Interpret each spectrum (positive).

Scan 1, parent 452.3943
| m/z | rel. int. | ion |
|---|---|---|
| 57.0707 | 24 |  |
| 59.0612 | 58 |  |
| 71.0861 | 26 |  |
| 89.0602 | 919 |  |
| 90.0634 | 26 |  |
| 133.0860 | 438 |  |
| 151.0966 | 51 | C6H15O4+ |
| 177.1120 | 73 |  |
| 195.1228 | 25 |  |
| 239.1486 | 999 | C10H23O6+ |
| 240.1521 | 68 |  |
| 435.3673 | 33 |  |
[M+NH4]+ of C24H50O6; probably CCCCCCCCCCCCCCOCCOCCOCCOCCOCCO or a near isomer. Observed at 2.1 min.
Ranked candidates for C24H50O6 [M+NH4]+: 0.75 CCCCCCCCCCCCCCOCCOCCOCCOCCOCCO; 0.25 not listed

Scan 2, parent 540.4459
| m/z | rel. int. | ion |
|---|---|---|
| 57.0706 | 22 |  |
| 59.0612 | 111 |  |
| 74.0972 | 29 |  |
| 87.0446 | 30 |  |
| 89.0602 | 999 |  |
| 90.0636 | 24 |  |
| 107.0495 | 48 | C7H7O+ |
| 133.0860 | 509 |  |
| 134.0891 | 27 |  |
| 159.0802 | 72 | C11H11O+ |
| 160.0839 | 28 |  |
| 177.1120 | 124 |  |
| 221.1378 | 32 |  |
| 283.1747 | 22 |  |
| 327.2010 | 741 | C14H31O8+ |
| 328.2043 | 84 |  |
| 540.4479 | 109 | C28H62NO8+ precursor |
[M+NH4]+ of C28H58O8; a weak lead is CCCCCCCCCCCCCCOCCOCCOCCOCCOCCOCCOCCO or something close to it. Class: Organooxygen compounds. Observed at 2.0 min.
Ranked candidates for C28H58O8 [M+NH4]+: 0.60 CCCCCCCCCCCCCCOCCOCCOCCOCCOCCOCCOCCO; 0.40 not listed

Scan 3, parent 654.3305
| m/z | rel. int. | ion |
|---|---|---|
| 57.0707 | 147 | C4H9+ |
| 59.0611 | 37 |  |
| 74.0972 | 25 |  |
| 83.0497 | 167 | C5H7O+ |
| 91.0549 | 36 |  |
| 116.1436 | 380 |  |
| 141.0700 | 23 |  |
| 147.1168 | 184 | C11H15+ |
| 163.0157 | 34 |  |
| 175.0159 | 29 |  |
| 227.0475 | 28 |  |
| 239.0458 | 69 | C4H17O7P2+ |
| 295.1093 | 25 |  |
| 337.0234 | 485 | C11H15O8P2+ |
| 338.0273 | 36 |  |
| 393.0854 | 215 | C15H23O8P2+ |
| 394.0915 | 26 |  |
| 413.0549 | 30 |  |
| 469.1193 | 91 | C21H27O8P2+ |
| 525.1805 | 354 | C25H35O8P2+ |
| 526.1832 | 44 |  |
| 581.2420 | 721 | C29H43O8P2+ |
| 582.2465 | 124 |  |
| 637.3051 | 999 | C33H51O8P2+ |
| 638.3085 | 301 |  |
Tentative composition C33H54NO8P2+. A better scan would help confirm this. Observed at 2.1 min.

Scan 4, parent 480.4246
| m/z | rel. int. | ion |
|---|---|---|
| 55.0551 | 20 |  |
| 59.0612 | 424 |  |
| 71.0863 | 42 | C5H11+ |
| 74.0970 | 25 |  |
| 88.1126 | 590 |  |
| 89.0602 | 524 |  |
| 89.1160 | 134 |  |
| 95.0859 | 109 | C7H11+ |
| 133.0861 | 346 |  |
| 151.0972 | 32 |  |
| 165.0913 | 52 | C10H13O2+ |
| 177.1121 | 105 |  |
| 239.1488 | 999 | C10H23O6+ |
| 253.1688 | 26 |  |
| 263.1669 | 25 |  |
| 435.3701 | 53 | C24H51O6+ |
| 441.2174 | 25 |  |
| 480.4262 | 597 | C26H58NO6+ precursor |
Tentative composition C26H58NO6+. Observed at 2.1 min.

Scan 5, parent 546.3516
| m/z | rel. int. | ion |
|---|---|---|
| 57.0707 | 23 |  |
| 59.0612 | 25 |  |
| 60.0815 | 26 |  |
| 71.0861 | 29 |  |
| 85.1018 | 20 |  |
| 86.0970 | 193 | C5H12N+ |
| 104.1074 | 999 | C5H14NO+ |
| 105.1107 | 34 |  |
| 146.9817 | 239 | C2H5NaO4P+ |
| 341.3046 | 92 | C21H41O3+ |
| 487.2796 | 508 | C23H45NaO7P+ |
| 488.2830 | 91 |  |
| 546.3521 | 565 | C26H54NNaO7P+ precursor |
Ion C26H54NNaO7P+, likely [M+Na]+ of C26H54NO7P; structure open. Observed at 2.1 min.

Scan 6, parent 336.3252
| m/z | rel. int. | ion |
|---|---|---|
| 55.0550 | 274 | C4H7+ |
| 57.0706 | 92 | C4H9+ |
| 59.0612 | 999 |  |
| 67.0549 | 491 | C5H7+ |
| 69.0706 | 699 | C5H9+ |
| 71.0861 | 167 | C5H11+ |
| 79.0548 | 159 | C6H7+ |
| 81.0705 | 854 | C6H9+ |
| 83.0861 | 682 | C6H11+ |
| 91.0548 | 80 | C7H7+ |
| 91.9350 | 67 |  |
| 93.0704 | 215 | C7H9+ |
| 95.0860 | 702 | C7H11+ |
| 97.0653 | 64 | C6H9O+ |
| 97.1017 | 511 | C7H13+ |
| 100.0761 | 94 | C5H10NO+ |
| 103.0759 | 80 |  |
| 105.0703 | 85 | C8H9+ |
| 107.0859 | 242 | C8H11+ |
| 109.0651 | 67 | C7H9O+ |
| 109.1016 | 447 | C8H13+ |
| 111.1174 | 76 | C8H15+ |
| 119.0857 | 145 | C9H11+ |
| 121.1016 | 261 | C9H13+ |
| 123.1169 | 258 | C9H15+ |
| 125.0958 | 68 | C8H13O+ |
| 133.1012 | 190 | C10H13+ |
| 135.1170 | 244 | C10H15+ |
| 137.1325 | 69 | C10H17+ |
| 147.1176 | 174 | C11H15+ |
| 149.1326 | 81 | C11H17+ |
| 161.1323 | 72 | C12H17+ |
| 175.1483 | 65 | C13H19+ |
| 301.2884 | 352 | C22H37+ |
| 319.2995 | 743 | C22H39O+ |
| 336.3259 | 689 | C22H42NO+ precursor |
Tentative composition C22H42NO+. This ion alone may not settle the call. Observed at 2.1 min.

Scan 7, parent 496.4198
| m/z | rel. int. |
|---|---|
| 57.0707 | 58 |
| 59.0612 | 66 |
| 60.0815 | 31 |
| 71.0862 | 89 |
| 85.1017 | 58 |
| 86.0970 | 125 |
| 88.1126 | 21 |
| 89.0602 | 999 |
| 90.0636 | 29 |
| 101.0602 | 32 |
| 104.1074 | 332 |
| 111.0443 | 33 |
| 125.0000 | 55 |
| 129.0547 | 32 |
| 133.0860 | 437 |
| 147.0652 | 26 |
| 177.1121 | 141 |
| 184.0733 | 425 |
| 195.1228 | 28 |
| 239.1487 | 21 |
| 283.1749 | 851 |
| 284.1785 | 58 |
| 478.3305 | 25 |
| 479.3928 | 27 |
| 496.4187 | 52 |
Low-mass fragments fit 104.1074 C5H14NO+, 89.0602 C4H9O2+, 86.0970 C5H12N+, 85.1017 C6H13+, 71.0862 C5H11+, 59.0612 C2H7N2+, 57.0707 C4H9+. Commonly read as 104.1074 (choline), 89.0602 (polyethylene glycol unit), though other structures fit. Formula: undetermined. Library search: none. Observed at 2.0 min.

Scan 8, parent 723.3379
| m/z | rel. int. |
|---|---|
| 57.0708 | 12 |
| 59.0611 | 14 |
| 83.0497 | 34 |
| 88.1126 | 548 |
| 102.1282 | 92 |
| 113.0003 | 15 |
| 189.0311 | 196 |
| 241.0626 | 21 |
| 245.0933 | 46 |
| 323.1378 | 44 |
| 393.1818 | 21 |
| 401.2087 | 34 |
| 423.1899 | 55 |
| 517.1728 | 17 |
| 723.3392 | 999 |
Tentative composition C35H58NaO10P2+. This ion alone may not settle the call. Observed at 2.0 min.

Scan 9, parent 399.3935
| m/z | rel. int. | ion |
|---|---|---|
| 55.0550 | 151 | C4H7+ |
| 57.0706 | 288 | C4H9+ |
| 59.0612 | 193 | C2H7N2+ |
| 67.0549 | 325 | C5H7+ |
| 69.0706 | 736 | C5H9+ |
| 71.0862 | 346 | C5H11+ |
| 74.0971 | 130 | C4H12N+ |
| 79.0550 | 113 | C6H7+ |
| 81.0705 | 680 | C6H9+ |
| 83.0861 | 811 | C6H11+ |
| 85.1017 | 132 | C6H13+ |
| 88.1126 | 397 | C5H14N+ |
| 93.0705 | 178 | C7H9+ |
| 95.0860 | 999 | C7H11+ |
| 97.1016 | 728 | C7H13+ |
| 107.0857 | 195 | C8H11+ |
| 109.1015 | 453 | C8H13+ |
| 111.1170 | 407 | C8H15+ |
| 121.1014 | 265 | C9H13+ |
| 123.1171 | 198 | C9H15+ |
| 133.1010 | 212 | C10H13+ |
| 135.1167 | 188 | C10H15+ |
| 147.1168 | 126 | C11H15+ |
| 149.1327 | 126 | C11H17+ |
| 161.1327 | 144 | C12H17+ |
| 175.1484 | 139 | C13H19+ |
| 193.1590 | 128 | C13H21O+ |
| 212.2003 | 483 |  |
| 228.1953 | 450 | C13H26NO2+ |
| 301.2885 | 323 |  |
| 310.3113 | 160 | C20H40NO+ |
| 319.2992 | 766 |  |
| 320.3032 | 119 |  |
| 336.3259 | 983 | C22H42NO+ |
| 354.3362 | 818 | C22H44NO2+ |
| 355.3175 | 409 |  |
Tentative composition C24H51N2O2+. This ion alone may not settle the call. Observed at 2.1 min.

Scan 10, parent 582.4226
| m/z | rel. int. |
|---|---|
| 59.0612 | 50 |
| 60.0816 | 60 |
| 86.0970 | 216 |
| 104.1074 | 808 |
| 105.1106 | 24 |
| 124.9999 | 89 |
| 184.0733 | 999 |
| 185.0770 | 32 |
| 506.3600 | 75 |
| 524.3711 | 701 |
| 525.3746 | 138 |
Low-mass fragments fit 104.1074 C5H14NO+, 86.0970 C5H12N+, 60.0816 C3H10N+. Commonly read as 104.1074 (choline), though other structures fit. Formula: undetermined. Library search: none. Observed at 2.1 min.

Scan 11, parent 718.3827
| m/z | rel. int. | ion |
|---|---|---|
| 57.0706 | 73 | C4H9+ |
| 59.0612 | 42 |  |
| 71.0498 | 55 | C4H7O+ |
| 83.0497 | 388 | C5H7O+ |
| 89.0604 | 47 |  |
| 101.0601 | 69 | C5H9O2+ |
| 113.0002 | 36 |  |
| 189.0311 | 999 | C7H10O4P+ |
| 190.0346 | 38 |  |
| 241.0622 | 415 | C11H14O4P+ |
| 242.0661 | 32 |  |
| 245.0935 | 477 | C11H18O4P+ |
| 401.2084 | 854 | C20H34O6P+ |
| 402.2130 | 104 |  |
| 701.3565 | 788 | C35H59O10P2+ |
| 702.3586 | 210 |  |
Ion C35H62NO10P2+, likely [M+NH4]+ of C35H58O10P2; structure open. Observed at 2.1 min.
Ranked candidates for C35H58O10P2 [M+NH4]+: 0.13 COP(=O)(OCC(CO)(CO)COP(=O)(OC)Oc1ccc(C(C)(C)C)cc1C(C)(C)C)Oc1ccc(C(C)(C)C)cc1C(C)(C)C (in silico); 0.87 not listed

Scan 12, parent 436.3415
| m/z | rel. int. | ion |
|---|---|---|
| 57.0707 | 85 | C4H9+ |
| 59.0612 | 97 |  |
| 67.0550 | 34 |  |
| 69.0706 | 40 | C5H9+ |
| 71.0862 | 187 | C5H11+ |
| 81.0704 | 51 | C6H9+ |
| 83.0861 | 37 |  |
| 93.0704 | 28 |  |
| 95.0860 | 49 | C7H11+ |
| 97.1017 | 40 |  |
| 109.1016 | 43 | C8H13+ |
| 113.1328 | 35 |  |
| 119.0859 | 31 |  |
| 121.1013 | 27 |  |
| 149.0233 | 999 | C8H5O3+ |
| 150.0266 | 50 |  |
| 167.0340 | 154 | C8H7O4+ |
| 277.2159 | 46 | C18H29O2+ |
| 279.1598 | 38 |  |
| 291.2330 | 35 |  |
| 319.2993 | 68 | C22H39O+ |
| 336.3248 | 144 |  |
| 337.3294 | 55 |  |
| 354.3357 | 46 | C22H44NO2+ |
| 390.3131 | 63 |  |
| 391.3158 | 28 |  |
| 392.3092 | 28 |  |
Ion C26H46NO4+, likely [M+NH4]+ of C26H42O4; structure open. Observed at 2.0 min.

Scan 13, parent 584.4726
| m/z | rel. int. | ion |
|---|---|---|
| 57.0707 | 30 |  |
| 59.0612 | 74 |  |
| 71.0861 | 22 |  |
| 86.0970 | 59 |  |
| 87.0447 | 48 | C4H7O2+ |
| 88.1126 | 27 |  |
| 89.0603 | 999 | C4H9O2+ |
| 90.0636 | 29 |  |
| 104.1074 | 217 |  |
| 105.1107 | 42 |  |
| 107.0495 | 189 | C7H7O+ |
| 125.0000 | 27 |  |
| 131.0493 | 24 |  |
| 131.0858 | 77 | C10H11+ |
| 133.0860 | 560 | C6H13O3+ |
| 134.0893 | 20 |  |
| 159.0804 | 400 | C11H11O+ |
| 160.0840 | 31 |  |
| 175.0155 | 91 |  |
| 177.1122 | 133 | C8H17O4+ |
| 184.0733 | 265 | C9H12O4+• |
| 185.0774 | 54 |  |
| 221.1378 | 31 |  |
| 231.0785 | 48 |  |
| 327.2018 | 27 |  |
| 371.2274 | 547 | C16H35O9+ |
| 372.2308 | 59 |  |
| 483.1917 | 23 |  |
| 525.3737 | 146 |  |
| 526.3766 | 69 |  |
| 539.2552 | 155 |  |
| 540.2591 | 57 |  |
| 567.4471 | 30 |  |
| 584.4740 | 176 | C30H66NO9+ precursor |
Tentative composition C30H66NO9+. Observed at 2.1 min.

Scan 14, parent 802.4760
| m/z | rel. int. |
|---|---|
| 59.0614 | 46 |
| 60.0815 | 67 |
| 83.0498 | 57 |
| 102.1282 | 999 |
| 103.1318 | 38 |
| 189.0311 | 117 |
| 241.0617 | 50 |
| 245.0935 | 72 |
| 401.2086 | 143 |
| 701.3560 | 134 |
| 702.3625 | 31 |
Low-mass fragments fit 102.1282 C6H16N+, 83.0498 C5H7O+, 60.0815 C3H10N+. Formula: undetermined. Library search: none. Observed at 2.1 min.

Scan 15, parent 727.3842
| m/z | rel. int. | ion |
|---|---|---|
| 59.0612 | 999 | C2H7N2+ |
| 83.0498 | 29 |  |
| 88.1127 | 159 | C5H14N+ |
| 89.1159 | 30 |  |
| 104.1074 | 36 |  |
| 184.0730 | 38 |  |
| 727.3821 | 200 | C36H61N2O9P2+ precursor |
Tentative composition C36H61N2O9P2+. This ion alone may not settle the call. Observed at 2.1 min.

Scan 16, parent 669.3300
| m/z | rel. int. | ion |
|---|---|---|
| 55.0551 | 63 | C4H7+ |
| 57.0707 | 126 | C4H9+ |
| 59.0610 | 21 |  |
| 83.0497 | 776 | C5H7O+ |
| 84.0529 | 29 |  |
| 91.0548 | 35 |  |
| 98.9845 | 22 |  |
| 129.0702 | 45 | C10H9+ |
| 141.0696 | 22 |  |
| 147.0804 | 33 |  |
| 147.1166 | 125 | C11H15+ |
| 175.0153 | 96 | C6H8O4P+ |
| 181.0259 | 999 | C5H10O5P+ |
| 182.0295 | 32 |  |
| 189.0311 | 355 | C7H10O4P+ |
| 227.0466 | 227 | C10H12O4P+ |
| 239.0460 | 37 |  |
| 241.0623 | 76 | C11H14O4P+ |
| 245.0937 | 105 | C11H18O4P+ |
| 257.0572 | 53 | C11H14O5P+ |
| 283.1093 | 144 | C14H20O4P+ |
| 313.1198 | 552 | C15H22O5P+ |
| 314.1231 | 64 |  |
| 369.1824 | 549 | C19H30O5P+ |
| 370.1855 | 73 |  |
| 383.1993 | 21 |  |
| 501.1449 | 30 |  |
| 557.2063 | 177 | C26H39O9P2+ |
| 558.2139 | 37 |  |
| 613.2688 | 495 | C30H47O9P2+ |
| 614.2727 | 91 |  |
| 669.3308 | 884 | C34H55O9P2+ precursor |
Ion C34H55O9P2+, likely [M+H]+ of C34H54O9P2; structure open. Observed at 2.2 min.
Ranked candidates for C34H54O9P2 [M+H]+: 0.19 COP(=O)(OCC1(CO)COP(=O)(Oc2ccc(C(C)(C)C)cc2C(C)(C)C)OC1)Oc1ccc(C(C)(C)C)cc1C(C)(C)C (in silico); 0.81 not listed

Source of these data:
Source: Homo sapiens
Preparation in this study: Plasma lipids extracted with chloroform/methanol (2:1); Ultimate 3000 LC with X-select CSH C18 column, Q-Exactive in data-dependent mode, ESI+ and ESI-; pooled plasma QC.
Run details: material: plasma; extract: chloroform/methanol (2:1)
Project: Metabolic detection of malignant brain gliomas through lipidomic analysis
